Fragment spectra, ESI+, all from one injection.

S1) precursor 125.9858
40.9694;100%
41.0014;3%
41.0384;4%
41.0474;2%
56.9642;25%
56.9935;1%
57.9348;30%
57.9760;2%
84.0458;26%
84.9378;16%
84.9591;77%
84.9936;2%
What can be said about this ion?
Reads as inorganic or metal-containing ion. (p = 0.80). RT 10.8 min.

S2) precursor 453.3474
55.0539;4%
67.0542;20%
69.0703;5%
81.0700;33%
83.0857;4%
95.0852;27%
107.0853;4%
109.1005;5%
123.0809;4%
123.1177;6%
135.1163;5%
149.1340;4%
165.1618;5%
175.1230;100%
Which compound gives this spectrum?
Tentative composition C29H45N2O2+. This scan alone may not settle the call. (p = 0.80). RT 10.2 min.
Annotated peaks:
175.1230: C11H15N2+
135.1163: C10H15+
123.1177: C9H15+
109.1005: C8H13+
95.0852: C7H11+
81.0700: C6H9+
69.0703: C5H9+
67.0542: C5H7+

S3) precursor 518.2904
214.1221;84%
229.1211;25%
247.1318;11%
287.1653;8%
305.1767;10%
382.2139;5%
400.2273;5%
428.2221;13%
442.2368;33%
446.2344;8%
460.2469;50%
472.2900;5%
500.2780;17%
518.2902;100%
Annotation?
Ion C32H40NO5+, likely [M+H]+ of C32H39NO5; structure open. Likely class: Naphthopyrans. (p = 0.84). RT 11.1 min.
Annotated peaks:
518.2902: C32H40NO5+ (precursor)
500.2780: C32H38NO4+ (H2O lost)
460.2469: C29H34NO4+ (C3H6O lost)
446.2344: C28H32NO4+ (C4H8O lost)
442.2368: C29H32NO3+ (C3H8O2 lost)
428.2221: C28H30NO3+ (C4H10O2 lost)
400.2273: C27H30NO2+ (C5H10O3 lost)
382.2139: C27H28NO+ (C5H12O4 lost)
287.1653: C18H23O3+
247.1318: C15H19O3+
229.1211: C15H17O2+
214.1221: C14H16NO+

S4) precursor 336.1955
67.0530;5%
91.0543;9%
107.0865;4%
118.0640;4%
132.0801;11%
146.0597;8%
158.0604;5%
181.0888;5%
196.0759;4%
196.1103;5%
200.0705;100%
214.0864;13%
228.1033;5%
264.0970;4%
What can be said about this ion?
[M+H]+ of C22H25NO2; a weak lead is CC=CC1Oc2c(-c3ccccc3)c[nH]c(=O)c2C2C(C)CCCC12 or something close to it. (p = 0.51). RT 10.8 min.
Chance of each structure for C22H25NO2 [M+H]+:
CC=CC1Oc2c(-c3ccccc3)c[nH]c(=O)c2C2C(C)CCCC12 (23%)
CC1CCCC2C=CC(C)C3(C(=O)NC=C(c4ccccc4)C3=O)C12 (13%)
CC=CC1Oc2c(-c3ccccc3)c[nH]c(=O)c2C2CC(C)CCC12 (3%)
C=C1CC(C)CC2(C)C(C)Oc3c(-c4ccccc4)c[nH]c(=O)c3C12 (in silico) (3%)
other (58%)
Annotated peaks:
214.0864: C13H12NO2+ (C9H14 lost)
200.0705: C12H10NO2+ (C10H16 lost)
196.1103: C14H14N+ (C8H12O2 lost)
196.0759: C13H10NO+ (C9H16O lost)
158.0604: C10H8NO+ (C12H18O lost)
146.0597: C9H8NO+ (C13H18O lost)
132.0801: C9H10N+
118.0640: C8H8N+
91.0543: C7H7+
67.0530: C5H7+

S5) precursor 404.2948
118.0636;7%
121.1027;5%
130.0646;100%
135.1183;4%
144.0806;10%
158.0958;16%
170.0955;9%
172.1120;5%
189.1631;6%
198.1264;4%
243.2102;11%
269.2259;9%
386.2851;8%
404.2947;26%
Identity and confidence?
Ion C28H38NO+, likely [M+H]+ of C28H37NO; structure open. (p = 0.81). RT 10.8 min.
Annotated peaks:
404.2947: C28H38NO+ (precursor)
386.2851: C28H36N+ (H2O lost)
269.2259: C20H29+ (C8H9NO lost)
243.2102: C18H27+ (C10H11NO lost)
198.1264: C14H16N+
189.1631: C14H21+
172.1120: C12H14N+
170.0955: C12H12N+
158.0958: C11H12N+
144.0806: C10H10N+
130.0646: C9H8N+
118.0636: C8H8N+

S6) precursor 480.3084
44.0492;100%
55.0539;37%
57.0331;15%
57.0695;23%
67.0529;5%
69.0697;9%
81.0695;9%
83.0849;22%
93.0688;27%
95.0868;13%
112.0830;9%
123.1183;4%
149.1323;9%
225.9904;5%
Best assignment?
Tentatively the lipid LPE 18:1 (C23H46NO7P, [M+H]+). (p = 0.58). RT 10.9 min.
Annotated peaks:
149.1323: C11H17+
93.0688: C7H9+
83.0849: C6H11+
81.0695: C6H9+
69.0697: C5H9+
67.0529: C5H7+
57.0695: C4H9+
57.0331: C3H5O+
55.0539: C4H7+
44.0492: C2H6N+

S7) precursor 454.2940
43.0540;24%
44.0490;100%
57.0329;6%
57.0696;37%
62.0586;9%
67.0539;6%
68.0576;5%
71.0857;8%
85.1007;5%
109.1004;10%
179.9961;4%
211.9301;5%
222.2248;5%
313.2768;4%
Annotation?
Tentatively the lipid LPE 16:0 (C21H44NO7P, [M+H]+). (p = 0.60). RT 10.6 min.
Annotated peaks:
109.1004: C8H13+
85.1007: C6H13+
71.0857: C5H11+
67.0539: C5H7+
62.0586: C2H8NO+
57.0696: C4H9+
57.0329: C3H5O+
44.0490: C2H6N+
43.0540: C3H7+

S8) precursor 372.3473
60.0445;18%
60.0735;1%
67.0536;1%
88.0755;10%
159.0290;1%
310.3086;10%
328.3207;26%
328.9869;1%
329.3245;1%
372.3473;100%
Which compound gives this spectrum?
Tentative composition C22H46NO3+. (p = 0.75). RT 10.8 min.
Annotated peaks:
372.3473: C22H46NO3+ (precursor)
328.3207: C20H42NO2+ (C2H4O lost)
310.3086: C20H40NO+ (C2H6O2 lost)
88.0755: C4H10NO+
67.0536: C5H7+
60.0445: C2H6NO+

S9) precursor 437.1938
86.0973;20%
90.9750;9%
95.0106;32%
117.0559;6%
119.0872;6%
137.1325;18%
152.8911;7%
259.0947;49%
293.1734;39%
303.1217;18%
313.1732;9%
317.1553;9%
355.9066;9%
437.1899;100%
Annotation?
Fragments with one fitting formula: 137.1325 C10H17+, 86.0973 C5H12N+. Formula: undetermined. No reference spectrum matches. RT 10.2 min.

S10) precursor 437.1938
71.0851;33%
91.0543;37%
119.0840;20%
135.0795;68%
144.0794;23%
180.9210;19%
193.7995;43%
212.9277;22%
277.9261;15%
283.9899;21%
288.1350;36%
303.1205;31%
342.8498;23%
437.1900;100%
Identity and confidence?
[M+Na]+ of C24H30O6; a weak lead is Dimethyldibenzylidene sorbitol, Cc1ccc(C2OC3COC(c4ccc(C)c(C)c4)OC3C(C(O)CO)O2)cc1C or something close to it. (p = 0.51). RT 10.3 min.
Chance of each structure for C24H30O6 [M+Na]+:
Dimethyldibenzylidene sorbitol, Cc1ccc(C2OC3COC(c4ccc(C)c(C)c4)OC3C(C(O)CO)O2)cc1C (38%)
CCc1ccc(C2OC3COC(c4ccc(CC)cc4)OC3C(C(O)CO)O2)cc1 (3%)
other (59%)
Annotated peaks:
437.1900: C24H30NaO6+ (precursor)
135.0795: C9H11O+
91.0543: C7H7+
71.0851: C5H11+

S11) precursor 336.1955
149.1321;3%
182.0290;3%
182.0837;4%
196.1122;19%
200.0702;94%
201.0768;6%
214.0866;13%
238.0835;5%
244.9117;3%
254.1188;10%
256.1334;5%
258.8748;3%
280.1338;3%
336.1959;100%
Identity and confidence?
[M+H]+ of C22H25NO2; best candidate, uncertain: CC=CC1Oc2c(-c3ccccc3)c[nH]c(=O)c2C2C(C)CCCC12. (p = 0.56). RT 10.8 min.
Chance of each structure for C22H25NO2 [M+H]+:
CC=CC1Oc2c(-c3ccccc3)c[nH]c(=O)c2C2C(C)CCCC12 (56%)
CC1CCCC2C=CC(C)C3(C(=O)NC=C(c4ccccc4)C3=O)C12 (3%)
other (41%)
Annotated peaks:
336.1959: C22H26NO2+ (precursor)
256.1334: C16H18NO2+ (C6H8 lost)
254.1188: C16H16NO2+ (C6H10 lost)
214.0866: C13H12NO2+ (C9H14 lost)
200.0702: C12H10NO2+ (C10H16 lost)
196.1122: C14H14N+ (C8H12O2 lost)

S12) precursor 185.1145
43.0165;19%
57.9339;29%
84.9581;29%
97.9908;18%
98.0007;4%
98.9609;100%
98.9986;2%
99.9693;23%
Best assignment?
Reads as inorganic or metal-containing ion. (p = 0.80). RT 11.1 min.

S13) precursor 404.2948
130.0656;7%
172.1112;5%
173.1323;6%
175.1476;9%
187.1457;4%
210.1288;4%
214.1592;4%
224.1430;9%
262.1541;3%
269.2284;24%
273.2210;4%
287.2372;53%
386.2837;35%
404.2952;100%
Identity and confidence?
Ion C28H38NO+, likely [M+H]+ of C28H37NO; structure open. (p = 0.90). RT 11.1 min.
Chance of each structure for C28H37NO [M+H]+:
CC1=CCC(O)C23CC=C(C(C)C)C(c4c[nH]c5ccccc45)C2C(C)CCC13C (27%)
other (73%)
Annotated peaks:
404.2952: C28H38NO+ (precursor)
386.2837: C28H36N+ (H2O lost)
287.2372: C20H31O+ (C8H7N lost)
273.2210: C19H29O+ (C9H9N lost)
224.1430: C16H18N+ (C12H20O lost)
214.1592: C15H20N+ (C13H18O lost)
210.1288: C15H16N+ (C13H22O lost)
175.1476: C13H19+
173.1323: C13H17+
172.1112: C12H14N+
130.0656: C9H8N+

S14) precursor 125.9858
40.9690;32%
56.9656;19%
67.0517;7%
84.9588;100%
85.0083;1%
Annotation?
Reads as inorganic or metal-containing ion. (p = 0.80). RT 10.9 min.

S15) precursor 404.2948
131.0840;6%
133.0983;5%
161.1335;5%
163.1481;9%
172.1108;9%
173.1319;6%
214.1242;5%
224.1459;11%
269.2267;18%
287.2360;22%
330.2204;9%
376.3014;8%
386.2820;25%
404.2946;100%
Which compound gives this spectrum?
Tentative composition C28H38NO+. (p = 0.81). RT 11.1 min.
Chance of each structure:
CC1=CCC(O)C23CC=C(C(C)C)C(c4c[nH]c5ccccc45)C2C(C)CCC13C as [M+H]+ (10%)
C=C(C)C1CCC23C(O)CCC(C)C2(C)C(O)CC(C)C3C1c1c[nH]c2ccccc12 as [M+H-H2O]+ (8%)
10,23-dihydro-24,25-dehydroaflavinine, C=C(C)C1=CCC23C(O)CCC(C)C2(C)CCC(C)C3C1c1c[nH]c2ccccc12 as [M+H]+ (6%)
other (76%)
Annotated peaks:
404.2946: C28H38NO+ (precursor)
386.2820: C28H36N+ (H2O lost)
376.3014: C27H38N+ (CO lost)
330.2204: C24H28N+ (C4H10O lost)
287.2360: C20H31O+ (C8H7N lost)
269.2267: C20H29+ (C8H9NO lost)
173.1319: C13H17+
172.1108: C12H14N+
163.1481: C12H19+
131.0840: C10H11+

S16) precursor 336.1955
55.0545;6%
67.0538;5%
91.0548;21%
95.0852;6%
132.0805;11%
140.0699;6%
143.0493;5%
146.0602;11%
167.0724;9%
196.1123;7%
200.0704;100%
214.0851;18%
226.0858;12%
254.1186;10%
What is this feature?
[M+H]+ of C22H25NO2; a weak lead is CC=CC1Oc2c(-c3ccccc3)c[nH]c(=O)c2C2C(C)CCCC12 or something close to it. (p = 0.51). RT 10.7 min.
Chance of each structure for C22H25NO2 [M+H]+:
CC=CC1Oc2c(-c3ccccc3)c[nH]c(=O)c2C2C(C)CCCC12 (23%)
CC1CCCC2C=CC(C)C3(C(=O)NC=C(c4ccccc4)C3=O)C12 (13%)
CC=CC1Oc2c(-c3ccccc3)c[nH]c(=O)c2C2CC(C)CCC12 (3%)
C=C1CC(C)CC2(C)C(C)Oc3c(-c4ccccc4)c[nH]c(=O)c3C12 (in silico) (3%)
other (58%)
Annotated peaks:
254.1186: C16H16NO2+ (C6H10 lost)
226.0858: C14H12NO2+ (C8H14 lost)
214.0851: C13H12NO2+ (C9H14 lost)
200.0704: C12H10NO2+ (C10H16 lost)
196.1123: C14H14N+ (C8H12O2 lost)
146.0602: C9H8NO+ (C13H18O lost)
143.0493: C10H7O+ (C12H19NO lost)
140.0699: C7H10NO2+ (C15H16 lost)
132.0805: C9H10N+
95.0852: C7H11+
91.0548: C7H7+
67.0538: C5H7+
55.0545: C4H7+

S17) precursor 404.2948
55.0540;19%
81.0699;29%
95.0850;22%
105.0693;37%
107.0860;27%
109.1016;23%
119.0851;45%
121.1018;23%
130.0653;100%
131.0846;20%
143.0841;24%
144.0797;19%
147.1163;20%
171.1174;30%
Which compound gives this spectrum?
Ion C28H38NO+, likely [M+H]+ of C28H37NO; structure open. (p = 0.79). RT 11.1 min.
Annotated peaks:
171.1174: C13H15+
147.1163: C11H15+
144.0797: C10H10N+
143.0841: C11H11+
131.0846: C10H11+
130.0653: C9H8N+
121.1018: C9H13+
119.0851: C9H11+
109.1016: C8H13+
107.0860: C8H11+
105.0693: C8H9+
95.0850: C7H11+
81.0699: C6H9+
55.0540: C4H7+

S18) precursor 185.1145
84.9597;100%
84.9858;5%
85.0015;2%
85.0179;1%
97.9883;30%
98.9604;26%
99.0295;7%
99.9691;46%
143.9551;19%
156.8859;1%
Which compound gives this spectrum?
Reads as inorganic or metal-containing ion. (p = 0.80). RT 11.1 min.

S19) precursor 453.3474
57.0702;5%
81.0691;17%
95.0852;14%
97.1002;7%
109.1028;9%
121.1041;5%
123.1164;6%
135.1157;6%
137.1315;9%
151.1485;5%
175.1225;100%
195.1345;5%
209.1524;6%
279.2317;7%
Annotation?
Tentative composition C29H45N2O2+. (p = 0.82). RT 10.2 min.
Annotated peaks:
279.2317: C18H31O2+ (C11H14N2 lost)
209.1524: C13H21O2+
175.1225: C11H15N2+
151.1485: C11H19+
137.1315: C10H17+
135.1157: C10H15+
123.1164: C9H15+
97.1002: C7H13+
95.0852: C7H11+
81.0691: C6H9+
57.0702: C4H9+

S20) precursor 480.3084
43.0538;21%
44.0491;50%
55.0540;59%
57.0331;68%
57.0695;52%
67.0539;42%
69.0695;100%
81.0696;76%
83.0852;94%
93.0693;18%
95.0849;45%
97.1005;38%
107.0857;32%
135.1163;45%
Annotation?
Probably LPE 18:1, C23H46NO7P, as [M+H]+. (p = 0.86). RT 10.7 min.
Annotated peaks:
135.1163: C10H15+
107.0857: C8H11+
97.1005: C7H13+
95.0849: C7H11+
93.0693: C7H9+
83.0852: C6H11+
81.0696: C6H9+
69.0695: C5H9+
67.0539: C5H7+
57.0695: C4H9+
57.0331: C3H5O+
55.0540: C4H7+
44.0491: C2H6N+
43.0538: C3H7+

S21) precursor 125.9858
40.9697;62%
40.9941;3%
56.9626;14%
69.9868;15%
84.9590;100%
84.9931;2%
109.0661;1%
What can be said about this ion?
Reads as inorganic or metal-containing ion. (p = 0.80). RT 10.3 min.

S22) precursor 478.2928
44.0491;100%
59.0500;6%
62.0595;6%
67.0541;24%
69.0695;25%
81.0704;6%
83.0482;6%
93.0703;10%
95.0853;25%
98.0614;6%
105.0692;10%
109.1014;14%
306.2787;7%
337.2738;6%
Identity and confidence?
Ion C23H45NO7P+, likely [M+H]+ of C23H44NO7P; structure open. Likely class: Glycerophospholipids. (p = 0.95). RT 10.4 min.
Annotated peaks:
337.2738: C21H37O3+ (C2H8NO4P lost)
306.2787: C20H36NO+ (C3H9O6P lost)
109.1014: C8H13+
105.0692: C8H9+
95.0853: C7H11+
93.0703: C7H9+
83.0482: C5H7O+
81.0704: C6H9+
69.0695: C5H9+
67.0541: C5H7+
62.0595: C2H8NO+
59.0500: C3H7O+
44.0491: C2H6N+

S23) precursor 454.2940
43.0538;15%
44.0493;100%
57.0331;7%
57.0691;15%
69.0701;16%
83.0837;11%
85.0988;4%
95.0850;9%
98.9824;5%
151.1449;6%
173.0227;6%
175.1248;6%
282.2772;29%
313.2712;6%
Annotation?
Tentatively the lipid LPE 16:0 (C21H44NO7P, [M+H]+). (p = 0.59). RT 10.6 min.
Annotated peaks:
313.2712: C19H37O3+ (C2H8NO4P lost)
282.2772: C18H36NO+ (C3H9O6P lost)
95.0850: C7H11+
69.0701: C5H9+
57.0691: C4H9+
57.0331: C3H5O+
44.0493: C2H6N+
43.0538: C3H7+

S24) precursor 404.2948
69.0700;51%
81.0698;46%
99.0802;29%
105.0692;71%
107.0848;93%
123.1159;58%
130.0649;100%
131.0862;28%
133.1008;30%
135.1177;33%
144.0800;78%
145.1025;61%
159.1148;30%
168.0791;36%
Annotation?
Ion C28H38NO+, likely [M+H]+ of C28H37NO; structure open. Likely class: Prenol lipids. This scan alone may not settle the call. (p = 0.90). RT 11.1 min.
Chance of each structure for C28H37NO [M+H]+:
CC1=CCC(O)C23CC=C(C(C)C)C(c4c[nH]c5ccccc45)C2C(C)CCC13C (26%)
Dihydrotubingensin B, CC(C)C12CCC3(C)C(C)CCC(O)C3(CC1)C1=C2Cc2[nH]c3ccccc3c2C1 (4%)
other (70%)
Annotated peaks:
168.0791: C12H10N+
144.0800: C10H10N+
135.1177: C10H15+
133.1008: C10H13+
131.0862: C10H11+
130.0649: C9H8N+
123.1159: C9H15+
107.0848: C8H11+
105.0692: C8H9+
99.0802: C6H11O+
81.0698: C6H9+
69.0700: C5H9+

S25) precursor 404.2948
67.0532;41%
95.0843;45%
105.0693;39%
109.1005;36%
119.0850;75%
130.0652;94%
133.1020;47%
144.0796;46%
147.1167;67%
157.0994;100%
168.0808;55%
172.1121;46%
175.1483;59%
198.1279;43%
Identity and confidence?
Ion C28H38NO+, likely [M+H]+ of C28H37NO; structure open. (p = 0.78). RT 11.1 min.
Annotated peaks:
198.1279: C14H16N+
175.1483: C13H19+
172.1121: C12H14N+
168.0808: C12H10N+
147.1167: C11H15+
144.0796: C10H10N+
133.1020: C10H13+
130.0652: C9H8N+
119.0850: C9H11+
109.1005: C8H13+
105.0693: C8H9+
95.0843: C7H11+
67.0532: C5H7+

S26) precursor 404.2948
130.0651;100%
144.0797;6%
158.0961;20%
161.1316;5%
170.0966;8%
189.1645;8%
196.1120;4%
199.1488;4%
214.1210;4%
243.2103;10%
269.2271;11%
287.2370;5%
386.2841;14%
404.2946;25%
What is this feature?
Ion C28H38NO+, likely [M+H]+ of C28H37NO; structure open. (p = 0.82). RT 10.8 min.
Annotated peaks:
404.2946: C28H38NO+ (precursor)
386.2841: C28H36N+ (H2O lost)
287.2370: C20H31O+ (C8H7N lost)
269.2271: C20H29+ (C8H9NO lost)
243.2103: C18H27+ (C10H11NO lost)
214.1210: C14H16NO+ (C14H22 lost)
196.1120: C14H14N+
189.1645: C14H21+
170.0966: C12H12N+
161.1316: C12H17+
158.0961: C11H12N+
144.0797: C10H10N+
130.0651: C9H8N+

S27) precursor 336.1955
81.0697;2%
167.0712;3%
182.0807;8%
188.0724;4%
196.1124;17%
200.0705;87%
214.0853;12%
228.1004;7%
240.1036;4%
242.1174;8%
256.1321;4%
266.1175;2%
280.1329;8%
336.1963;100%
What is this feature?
[M+H]+ of C22H25NO2; best candidate, uncertain: CC=CC1Oc2c(-c3ccccc3)c[nH]c(=O)c2C2C(C)CCCC12. (p = 0.57). RT 10.7 min.
Chance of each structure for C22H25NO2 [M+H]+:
CC=CC1Oc2c(-c3ccccc3)c[nH]c(=O)c2C2C(C)CCCC12 (57%)
CC1CCCC2C=CC(C)C3(C(=O)NC=C(c4ccccc4)C3=O)C12 (3%)
other (40%)
Annotated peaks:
336.1963: C22H26NO2+ (precursor)
280.1329: C18H18NO2+ (C4H8 lost)
256.1321: C16H18NO2+ (C6H8 lost)
242.1174: C15H16NO2+ (C7H10 lost)
228.1004: C14H14NO2+ (C8H12 lost)
214.0853: C13H12NO2+ (C9H14 lost)
200.0705: C12H10NO2+ (C10H16 lost)
196.1124: C14H14N+ (C8H12O2 lost)

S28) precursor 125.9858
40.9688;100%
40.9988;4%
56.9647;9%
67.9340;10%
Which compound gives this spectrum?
Reads as inorganic or metal-containing ion. This scan alone may not settle the call. (p = 0.56). RT 10.6 min.

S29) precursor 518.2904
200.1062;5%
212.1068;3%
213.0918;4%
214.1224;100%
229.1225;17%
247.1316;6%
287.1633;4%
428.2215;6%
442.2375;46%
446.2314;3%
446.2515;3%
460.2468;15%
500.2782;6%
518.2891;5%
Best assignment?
Ion C32H40NO5+, likely [M+H]+ of C32H39NO5; structure open. Likely class: Naphthopyrans. (p = 0.83). RT 11.1 min.
Annotated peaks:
518.2891: C32H40NO5+ (precursor)
500.2782: C32H38NO4+ (H2O lost)
460.2468: C29H34NO4+ (C3H6O lost)
442.2375: C29H32NO3+ (C3H8O2 lost)
428.2215: C28H30NO3+ (C4H10O2 lost)
287.1633: C18H23O3+
247.1316: C15H19O3+
229.1225: C15H17O2+
214.1224: C14H16NO+
200.1062: C13H14NO+

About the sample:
Organism: Aspergillus section Flavi
Acquired on: Agilent Quadrupole Time-of-Flight LC/MS
Preparation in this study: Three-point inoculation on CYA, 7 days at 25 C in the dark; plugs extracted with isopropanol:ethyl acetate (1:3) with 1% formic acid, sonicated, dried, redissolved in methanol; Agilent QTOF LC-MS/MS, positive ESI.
This injection: time: 7 days; material: agar culture plugs; medium: Czapek yeast agar (CYA); extract: isopropanol:ethyl acetate (1:3) with 1% formic acid
Project: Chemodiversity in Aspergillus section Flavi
